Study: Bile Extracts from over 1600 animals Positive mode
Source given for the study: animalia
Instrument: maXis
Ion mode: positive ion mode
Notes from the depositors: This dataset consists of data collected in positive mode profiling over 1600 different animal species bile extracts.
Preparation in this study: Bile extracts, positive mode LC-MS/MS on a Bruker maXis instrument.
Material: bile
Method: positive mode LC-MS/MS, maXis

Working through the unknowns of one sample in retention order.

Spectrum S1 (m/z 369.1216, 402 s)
165.0728 42
166.0780 71
179.0889 16
181.1026 28 "C14H13+ loss of C7H9O4P"
243.0544 17
256.1216 17
261.0660 39 "C14H14O3P+ loss of C7H8O"
279.0753 21 "C14H16O4P+ loss of C7H6"
351.2864 18
369.1217 100 "C21H22O4P+ (precursor)"
Assignment: Likely Tri-o-tolyl phosphate, Cc1ccccc1OP(=O)(Oc1ccccc1C)Oc1ccccc1C or a close isomer (C21H21O4P, [M+H]+). Class: Organic phosphoric acids and derivatives. Confidence 0.84.
Candidates for C21H21O4P [M+H]+, with the chance of each: Tri-o-tolyl phosphate, Cc1ccccc1OP(=O)(Oc1ccccc1C)Oc1ccccc1C (0.36); Tris(4-methylphenyl) phosphate, Cc1ccc(OP(=O)(Oc2ccc(C)cc2)Oc2ccc(C)cc2)cc1 (0.09); Tri-m-Tolyl Phosphate, Cc1cccc(OP(=O)(Oc2cccc(C)c2)Oc2cccc(C)c2)c1 (0.09); Cc1ccc(OP(=O)(Oc2cccc(C)c2)Oc2cccc(C)c2)cc1 (0.05); other (0.41)

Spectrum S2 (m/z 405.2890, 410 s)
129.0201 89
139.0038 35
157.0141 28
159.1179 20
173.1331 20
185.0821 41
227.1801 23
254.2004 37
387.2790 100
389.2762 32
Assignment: Neutral losses: H2O to 387.2790.

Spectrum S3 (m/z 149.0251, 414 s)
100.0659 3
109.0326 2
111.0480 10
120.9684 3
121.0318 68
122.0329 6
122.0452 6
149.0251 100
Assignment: Ranked ion formulas (unconfirmed): C5H9O3S+, score 0.37.

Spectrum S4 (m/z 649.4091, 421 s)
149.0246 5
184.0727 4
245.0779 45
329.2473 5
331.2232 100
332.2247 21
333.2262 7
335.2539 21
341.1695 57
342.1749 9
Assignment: Tentative composition C35H60NaO9+. The selected precursor is its M+2 isotope peak. Confidence 0.61.

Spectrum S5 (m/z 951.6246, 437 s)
253.1958 20 "C19H25+"
361.2896 35 "C27H37+"
367.2963 41
379.2957 72
380.3023 17 "C19H42NO6+"
385.3080 100
386.3139 32
397.3084 51
403.3209 36 "C26H43O3+"
415.3198 17
Assignment: Tentatively the lipid FA 22:6 amide of phenylalanine (C31H41NO3, [2M+H]+). Another ion of the same compound would help confirm this. Confidence 0.59.

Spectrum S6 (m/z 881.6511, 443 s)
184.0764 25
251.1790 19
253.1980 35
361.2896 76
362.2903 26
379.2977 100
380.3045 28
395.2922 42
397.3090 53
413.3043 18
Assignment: Not annotated.

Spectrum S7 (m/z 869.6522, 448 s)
253.1909 29
271.1992 28 "C14H27N2O3+"
281.2300 24
367.2959 100
368.3029 38
381.1964 37
385.3077 55
386.3118 29
395.2925 41
509.3268 24
Assignment: Tentatively the lipid SM 42:1;O3 (C47H95N2O7P, [M+K]+). Another ion of the same compound would help confirm this. Confidence 0.65.

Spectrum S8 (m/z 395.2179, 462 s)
171.0057 4
188.9623 3
189.0175 100
190.0244 8
206.9884 3
255.2133 3
285.1068 29 "C15H18NaO4+ loss of C8H14"
286.1008 5
299.1268 9
395.2180 10 "C23H32NaO4+ (precursor)"
Assignment: Tentative composition C23H32NaO4+. Class: Benzene and substituted derivatives. Confidence 0.65.

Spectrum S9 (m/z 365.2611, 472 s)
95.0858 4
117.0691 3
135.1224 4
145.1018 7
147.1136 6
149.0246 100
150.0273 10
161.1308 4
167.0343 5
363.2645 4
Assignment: Low-mass fragments fit 145.1018 C11H13+. Ranked ion formulas (unconfirmed): C21H37N2OS+, score 0.09.

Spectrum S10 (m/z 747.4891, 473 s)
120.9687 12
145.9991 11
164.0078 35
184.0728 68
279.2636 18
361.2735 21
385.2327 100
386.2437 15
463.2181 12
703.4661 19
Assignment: Ranked ion formulas (unconfirmed): C41H73NaO8P+, score 0.19.

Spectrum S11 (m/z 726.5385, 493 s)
203.1829 42
279.2653 28 "C19H35O+"
330.2716 21
337.0968 22
361.2720 63 "C23H37O3+"
362.2697 32 "C22H36NO3+"
364.2551 28
413.2638 62 "C19H42O7P+"
585.5235 100 "C39H69O3+ loss of C2H8NO4P"
586.5184 48 "C38H68NO3+ loss of C3H9O4P"
Assignment: Tentative composition C41H77NO7P+. Class: Glycerophospholipids. Confidence 0.89.

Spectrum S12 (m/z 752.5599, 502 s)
119.0883 9
184.0730 100 "C5H15NO4P+"
203.1775 14 "C15H23+"
330.2778 11 "C22H36NO+"
361.2749 28 "C23H37O3+"
362.2708 13 "C22H36NO3+"
413.2611 11
611.5385 42 "C41H71O3+ loss of C2H8NO4P"
612.5515 18
706.4916 13
Assignment: Tentative composition C43H79NO7P+. Class: Glycerophospholipids. Confidence 0.58.

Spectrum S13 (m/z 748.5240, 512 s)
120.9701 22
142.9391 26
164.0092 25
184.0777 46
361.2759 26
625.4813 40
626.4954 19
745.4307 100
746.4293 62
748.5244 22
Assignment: Tentative composition C43H75NO7P+. Another ion of the same compound would help confirm this.

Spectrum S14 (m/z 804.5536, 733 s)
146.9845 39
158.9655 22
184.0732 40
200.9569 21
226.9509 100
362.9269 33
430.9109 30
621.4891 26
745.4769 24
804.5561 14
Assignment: Tentative composition C46H79NO8P+. Some main peaks are unassigned, so the spectrum may be mixed.
